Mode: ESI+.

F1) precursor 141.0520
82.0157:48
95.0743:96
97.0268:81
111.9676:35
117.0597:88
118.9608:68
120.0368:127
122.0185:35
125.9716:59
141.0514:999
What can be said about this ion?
Ion formula probably C5H10NaO3+. Another ion of the same compound would help confirm this. Retention 34 s.

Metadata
Sample origin: Homo sapiens
Mass spectrometer: maXis
Study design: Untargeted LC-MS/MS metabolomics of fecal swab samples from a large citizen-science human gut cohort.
Clinical group: unhealthy (not otherwise specified)
Extract: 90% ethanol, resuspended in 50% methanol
Material: feces
Data set: AmericanGut3K dataset
Tags: Fecal
